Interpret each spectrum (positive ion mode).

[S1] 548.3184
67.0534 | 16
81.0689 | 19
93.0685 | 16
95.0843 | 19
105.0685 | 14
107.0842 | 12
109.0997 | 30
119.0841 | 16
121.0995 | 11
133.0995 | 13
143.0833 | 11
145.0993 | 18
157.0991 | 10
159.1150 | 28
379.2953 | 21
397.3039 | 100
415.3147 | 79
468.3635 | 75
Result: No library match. No confident formula. Neutral losses: SO3 to 468.3635. RT 339 s.

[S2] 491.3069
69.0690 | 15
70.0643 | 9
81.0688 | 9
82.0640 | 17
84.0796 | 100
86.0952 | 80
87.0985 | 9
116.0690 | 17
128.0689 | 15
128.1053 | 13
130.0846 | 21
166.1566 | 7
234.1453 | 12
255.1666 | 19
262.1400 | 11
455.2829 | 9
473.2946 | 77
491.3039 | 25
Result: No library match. No confident formula. Neutral losses: H2O to 473.2946. Small ions: 86.0952 C5H12N+, 84.0796 C5H10N+, 70.0643 C4H8N+, 69.0690 C5H9+. RT 340 s.

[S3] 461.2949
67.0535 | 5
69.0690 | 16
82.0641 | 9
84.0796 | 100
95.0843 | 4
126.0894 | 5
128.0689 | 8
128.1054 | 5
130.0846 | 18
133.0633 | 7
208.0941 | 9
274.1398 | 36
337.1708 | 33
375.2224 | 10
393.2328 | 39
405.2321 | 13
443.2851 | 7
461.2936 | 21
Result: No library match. No confident formula. Neutral losses: C4H8 to 405.2321, C5H8 to 393.2328. Small ions: 84.0796 C5H10N+, 69.0690 C5H9+. RT 343 s.

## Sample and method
Sample origin: Mus musculus
Instrument: Q Exactive
Sample: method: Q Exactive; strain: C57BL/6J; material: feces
Project: Hyperglycemic Gut Antibiotic Resilience
